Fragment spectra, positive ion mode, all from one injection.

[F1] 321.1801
strong (>30%): 124.0762 [C7H10NO+] 180.1013 [C10H14NO2+] 196.0962 [C10H14NO3+] 246.1366 [C14H18N2O2+•]
medium (5-30%): 120.0802 [C8H10N+] 126.0908 [C7H12NO+] 136.0746 [C8H10NO+] 138.0907 [C8H12NO+] 150.0911 [C9H12NO+] 162.0558 162.0906 [C10H12NO+] 164.0719 178.0845 181.1042 197.0990 220.0779 231.1121 [C13H15N2O2+ loss of C4H10O2] 247.1448 256.1308 257.1641 [C16H21N2O+ loss of CH2O2 + H2O] 301.1534 321.1795 [C17H25N2O4+ (precursor)]
Interpretation: Tentative composition C17H25N2O4+. A better scan would help confirm this. (p = 0.79). Elutes at 3.7 min.

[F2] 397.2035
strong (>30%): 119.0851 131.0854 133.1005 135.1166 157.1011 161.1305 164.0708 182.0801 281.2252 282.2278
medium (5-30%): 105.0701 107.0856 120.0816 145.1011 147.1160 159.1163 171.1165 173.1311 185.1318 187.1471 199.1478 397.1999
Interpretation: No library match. Tentative formulas, best first: C24H30ClN2O+ 0.58; C23H30N2O2P+ 0.14. If right, neutral C24H29ClN2O, [M+H]+. Assuming C24H30ClN2O+: peaks explained: 281.2252 C21H29+, 199.1478 C15H19+, 187.1471 C14H19+, 185.1318 C14H17+, 173.1311 C13H17+, 171.1165 C13H15+, 159.1163 C12H15+, 157.1011 C12H13+, 147.1160 C11H15+, 145.1011 C11H13+, 135.1166 C10H15+, 133.1005 C10H13+, 131.0854 C10H11+, 119.0851 C9H11+, 107.0856 C8H11+, 105.0701 C8H9+. Elutes at 3.7 min.

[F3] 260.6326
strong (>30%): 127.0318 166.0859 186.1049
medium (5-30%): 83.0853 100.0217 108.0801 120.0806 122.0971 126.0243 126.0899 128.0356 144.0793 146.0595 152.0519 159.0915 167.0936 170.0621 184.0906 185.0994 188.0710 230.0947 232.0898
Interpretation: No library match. No confident formula. Elutes at 3.7 min.

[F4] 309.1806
strong (>30%): 83.0859 [C6H11+] 126.0912 [C7H12NO+] 138.0903 [C8H12NO+] 166.0854 [C9H12NO2+]
medium (5-30%): 84.0887 91.0539 [C7H7+] 95.0869 119.0848 [C9H11+] 120.0824 123.0806 [C8H11O+] 124.0755 [C7H10NO+] 127.0949 130.0650 [C9H8N+] 133.1005 [C10H13+] 137.0590 [C8H9O2+] 143.0854 [C11H11+] 148.0741 164.0676 167.0882 218.1208 249.1571 291.1700 [C16H23N2O3+ loss of H2O]
Interpretation: Tentative composition C16H25N2O4+. The call may need more than this one scan. (p = 0.70). Elutes at 3.8 min.

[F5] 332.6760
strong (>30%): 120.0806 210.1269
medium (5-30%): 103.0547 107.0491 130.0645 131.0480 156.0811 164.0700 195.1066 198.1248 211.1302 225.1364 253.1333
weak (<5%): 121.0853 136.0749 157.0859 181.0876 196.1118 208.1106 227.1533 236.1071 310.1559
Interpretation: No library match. No confident formula. Low-mass fragments fit 130.0645 C9H8N+, 120.0806 C8H10N+, 107.0491 C7H7O+. Often a marker: 120.0806 (phenylalanine immonium); isomers are possible. Elutes at 3.8 min.

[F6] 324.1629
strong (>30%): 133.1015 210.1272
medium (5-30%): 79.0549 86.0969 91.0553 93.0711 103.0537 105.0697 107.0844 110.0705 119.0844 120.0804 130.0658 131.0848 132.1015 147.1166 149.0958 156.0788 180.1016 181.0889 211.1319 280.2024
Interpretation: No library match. No confident formula. Low-mass fragments fit 149.0958 C10H13O+, 147.1166 C11H15+, 132.1015 C6H14NO2+, 131.0848 C10H11+, 120.0804 C8H10N+, 110.0705 C5H8N3+, 105.0697 C8H9+, 103.0537 C8H7+. Often a marker: 120.0804 (phenylalanine immonium), 110.0705 (histidine immonium); isomers are possible. Elutes at 3.8 min.

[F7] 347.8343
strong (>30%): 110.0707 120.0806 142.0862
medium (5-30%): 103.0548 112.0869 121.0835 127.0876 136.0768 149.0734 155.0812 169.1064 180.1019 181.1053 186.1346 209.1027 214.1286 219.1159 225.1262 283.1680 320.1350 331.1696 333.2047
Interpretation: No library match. No confident formula. Low-mass fragments fit 142.0862 C7H12NO2+, 120.0806 C8H10N+, 112.0869 C5H10N3+, 110.0707 C5H8N3+. Often a marker: 120.0806 (phenylalanine immonium), 110.0707 (histidine immonium); isomers are possible. Elutes at 3.8 min.

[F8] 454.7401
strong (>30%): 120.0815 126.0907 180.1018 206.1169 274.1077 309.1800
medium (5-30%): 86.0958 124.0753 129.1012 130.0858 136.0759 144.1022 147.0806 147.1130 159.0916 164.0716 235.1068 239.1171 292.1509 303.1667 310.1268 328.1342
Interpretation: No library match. No confident formula. Low-mass fragments fit 159.0916 C10H11N2+, 147.1130 C6H15N2O2+, 136.0759 C8H10NO+, 130.0858 C6H12NO2+, 126.0907 C7H12NO+, 124.0753 C7H10NO+, 86.0958 C5H12N+. Often a marker: 159.0916 (tryptophan immonium), 136.0759 (tyrosine immonium), 86.0958 (leucine or isoleucine immonium); isomers are possible. Elutes at 3.8 min.

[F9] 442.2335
strong (>30%): 137.0592 [C8H9O2+] 250.1432 [C14H20NO3+] 267.1696 [C14H23N2O3+] 299.1385 [C17H19N2O3+] 317.1490 [C17H21N2O4+]
medium (5-30%): 179.0700 [C10H11O3+] 251.1463 268.1734 300.1422 318.1516
weak (<5%): 72.0814 [C4H10N+] 126.0215 138.0627 166.0861 180.1011 227.1173 239.1180 240.1251 249.1591 281.1265 301.1508 351.2305
Interpretation: Tentative composition C24H32N3O5+. (p = 0.85). Elutes at 3.9 min.

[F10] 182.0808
strong (>30%): 136.0760 [C8H10NO+ loss of CH2O2]
medium (5-30%): 77.0372 91.0552 93.0705 [C7H9+ loss of C2H3NO3] 106.0663 120.0834 121.0870
weak (<5%): 107.0744 108.0797 [C7H10N+ loss of C2H2O3] 122.0596 123.0773 137.0773 155.0848 164.0690 180.0997
Interpretation: Tentative composition C9H12NO3+. Possibly formed in the source. (p = 0.70). Elutes at 3.9 min.

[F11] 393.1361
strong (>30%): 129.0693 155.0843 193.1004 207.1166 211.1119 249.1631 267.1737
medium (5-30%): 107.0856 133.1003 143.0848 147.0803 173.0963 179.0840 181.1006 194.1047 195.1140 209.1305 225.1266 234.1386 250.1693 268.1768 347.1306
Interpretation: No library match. No confident formula. Neutral losses: CH2O2 to 347.1306. Low-mass fragments fit 143.0848 C11H11+, 133.1003 C10H13+, 129.0693 C10H9+, 107.0856 C8H11+. Elutes at 3.9 min.

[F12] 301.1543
strong (>30%): 148.0751 [C9H10NO+]
medium (5-30%): 84.0802 [C5H10N+] 106.0641 [C7H8N+] 119.0859 [C9H11+] 120.0796 [C8H10N+] 124.0751 [C7H10NO+] 126.0910 [C7H12NO+] 129.1012 [C6H13N2O+] 135.0672 [C8H9NO+•] 136.0753 [C8H10NO+] 149.0809 150.0874 180.1018 [C10H14NO2+] 181.1004 [C14H13+] 227.1205 231.1485 [C14H19N2O+ loss of C3H2O2] 255.1100 259.1418
weak (<5%): 93.0701 [C7H9+] 96.0822 130.0674 138.0908
Interpretation: C17H21N2O3+; most likely C17H20N2O3 as [M+H]+. No structure assigned. (p = 0.85). Elutes at 4.0 min.

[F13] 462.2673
strong (>30%): 126.0210 [C2H8NO3S+] 159.1156 [C12H15+] 171.1176 180.1010 [C10H14NO2+] 208.0632 [C7H14NO4S+] 209.1308 227.1412 319.2400 337.2526 [C24H33O+] 462.2682 [C26H40NO4S+ (precursor)]
medium (5-30%): 119.0858 [C9H11+] 131.0847 [C10H11+] 145.1005 [C11H13+] 147.1154 157.1013 [C12H13+] 161.0957 [C11H13O+] 169.0990 181.1039 183.1164 [C14H15+] 185.1330 [C14H17+] 199.1490 213.1636 [C16H21+]
Interpretation: Tentative composition C26H40NO4S+. (p = 0.64). Elutes at 4.0 min.

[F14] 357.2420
strong (>30%): 157.1001 [C12H13+] 159.1163 [C12H15+] 171.1156 [C13H15+] 197.1323 [C15H17+] 211.1467 [C16H19+] 299.2328 339.2311 [C23H31O2+ loss of H2O]
medium (5-30%): 105.0698 [C8H9+] 107.0847 [C8H11+] 131.0851 [C10H11+] 143.0841 145.1010 [C11H13+] 169.0991 183.1150 185.1324 [C14H17+] 199.1478 [C15H19+] 225.1610 237.1631 [C18H21+] 252.1872 [C19H24+•] 279.2101 [C21H27+ loss of C2H6O3] 321.2215 [C23H29O+ loss of 2 H2O] 340.2339
Interpretation: [M+H-2H2O]+ of C23H36O5; best candidate, uncertain: CC(CC(=O)O)C1CCC2C3C(O)CC4CC(=O)CCC4(C)C3CC(O)C12C. (p = 0.52). Elutes at 4.1 min.
Candidates, with the chance of each: CC(CC(=O)O)C1CCC2C3C(O)CC4CC(=O)CCC4(C)C3CC(O)C12C as [M+H-2H2O]+ 0.52; CC(CCC(=O)O)C1CCC2C3C(O)CC4CC(O)CCC4(C)C3CC3OC312 as [M+H-2H2O]+ 0.12; CC12CCC(O)CC1=CCC1C2CCC2(C)C1C1CC1C21CCC(=O)O1 as [M+H]+ 0.04; something else 0.32

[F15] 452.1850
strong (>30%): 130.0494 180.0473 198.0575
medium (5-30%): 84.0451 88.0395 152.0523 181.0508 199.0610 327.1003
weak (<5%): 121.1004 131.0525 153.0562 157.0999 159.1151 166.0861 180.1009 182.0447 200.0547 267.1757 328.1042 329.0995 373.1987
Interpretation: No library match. Tentative formulas, best first: C21H30N3O6S+ 0.67. If right, neutral C21H29N3O6S, [M+H]+. Assuming C21H30N3O6S+: main product ions: 327.1003 C14H19N2O5S+, 198.0575 C9H12NO2S+, 180.0473 C9H10NOS+, 152.0523 C8H10NS+, 130.0494 C5H8NO3+, 88.0395 C3H6NO2+, 84.0451 C4H6NO+. Elutes at 4.1 min.

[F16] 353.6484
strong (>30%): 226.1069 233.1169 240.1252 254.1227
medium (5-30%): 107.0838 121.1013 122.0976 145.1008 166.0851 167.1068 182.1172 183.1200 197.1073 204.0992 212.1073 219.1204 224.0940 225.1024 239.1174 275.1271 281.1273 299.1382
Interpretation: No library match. No confident formula. Low-mass fragments fit 145.1008 C11H13+, 121.1013 C9H13+. Elutes at 4.2 min.

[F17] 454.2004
strong (>30%): 166.0858 [C9H12NO2+] 182.0630 [C9H12NOS+] 200.0734 [C9H14NO2S+]
medium (5-30%): 126.0912 [C7H12NO+] 130.0494 [C5H8NO3+] 140.0524 [C7H10NS+] 150.0910 [C9H12NO+] 162.0214 [C5H8NO3S+] 167.0895 168.1004 180.0474 [C9H10NOS+] 198.0579 [C9H12NO2S+] 269.0949 [C12H17N2O3S+] 275.1745 [C16H23N2O2+] 307.1468 [C16H23N2O2S+] 311.1052 [C14H19N2O4S+] 325.1574 [C16H25N2O3S+]
weak (<5%): 148.0756 [C9H10NO+] 152.0523 183.0654 201.0766 329.1158 [C14H21N2O5S+]
Interpretation: Tentative composition C21H32N3O6S+. (p = 0.54). Elutes at 4.2 min.

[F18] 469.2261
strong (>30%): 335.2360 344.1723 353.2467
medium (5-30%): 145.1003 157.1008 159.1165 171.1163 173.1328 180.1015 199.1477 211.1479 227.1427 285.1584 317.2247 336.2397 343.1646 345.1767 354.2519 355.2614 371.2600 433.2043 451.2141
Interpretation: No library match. No confident formula. Neutral losses: H2O to 451.2141, 2 H2O to 433.2043. Low-mass fragments fit 171.1163 C13H15+, 159.1165 C12H15+, 157.1008 C12H13+, 145.1003 C11H13+. Elutes at 4.3 min.

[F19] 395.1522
strong (>30%): 109.1009 [C8H13+] 129.0694 [C10H9+] 143.0856 [C11H11+] 147.0801 [C10H11O+] 169.1006 [C13H13+] 173.0958 [C12H13O+] 181.1002 [C14H13+] 187.1113 [C13H15O+] 195.1162 [C15H15+] 209.1328 [C16H17+] 251.1788 [C19H23+] 269.1891 [C19H25O+]
medium (5-30%): 119.0859 [C9H11+] 128.0618 [C10H8+•] 131.0851 [C10H11+] 145.1011 [C11H13+] 155.0842 [C12H11+] 157.1001 [C12H13+] 171.1162 [C13H15+] 183.1166 [C14H15+] 199.1107 [C14H15O+] 253.1944 [C19H25+]
Interpretation: C20H27O6S+; most likely C20H26O6S as [M+H]+. No structure assigned. (p = 0.78). Elutes at 4.3 min.

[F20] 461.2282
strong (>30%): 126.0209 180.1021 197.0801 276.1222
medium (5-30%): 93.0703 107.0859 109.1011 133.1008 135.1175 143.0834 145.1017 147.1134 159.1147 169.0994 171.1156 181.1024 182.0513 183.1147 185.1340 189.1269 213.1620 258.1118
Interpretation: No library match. No confident formula. Low-mass fragments fit 133.1008 C10H13+, 109.1011 C8H13+. Elutes at 4.3 min.

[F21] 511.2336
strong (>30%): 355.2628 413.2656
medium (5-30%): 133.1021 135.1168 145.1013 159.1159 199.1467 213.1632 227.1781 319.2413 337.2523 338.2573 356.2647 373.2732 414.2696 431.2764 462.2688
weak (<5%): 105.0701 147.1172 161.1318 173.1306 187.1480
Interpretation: C24H40NaO8S+; most likely C24H40O8S as [M+Na]+. No structure assigned. Elutes at 4.5 min.

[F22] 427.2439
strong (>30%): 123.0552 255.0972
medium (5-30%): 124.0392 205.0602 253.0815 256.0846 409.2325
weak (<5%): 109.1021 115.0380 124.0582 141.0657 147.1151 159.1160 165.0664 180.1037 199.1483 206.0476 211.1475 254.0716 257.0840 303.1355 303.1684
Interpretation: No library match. Tentative formulas, best first: C21H35N2O7+ 0.70. If right, neutral C21H34N2O7, [M+H]+. Assuming C21H35N2O7+: fragments: 409.2325 C21H33N2O6+, 255.0972 C11H15N2O5+, 253.0815 C11H13N2O5+, 205.0602 C10H9N2O3+, 141.0657 C6H9N2O2+, 124.0392 C6H6NO2+, 123.0552 C6H7N2O+. Elutes at 4.5 min.

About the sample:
Species: Mus musculus
Acquired on: maXis
Preparation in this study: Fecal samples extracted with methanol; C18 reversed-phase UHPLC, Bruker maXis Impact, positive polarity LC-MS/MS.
This injection: material: feces; extract: methanol; method: C18 RP-UHPLC, positive mode, maXis Impact
Data set: SEED Mouse Fecal
MassIVE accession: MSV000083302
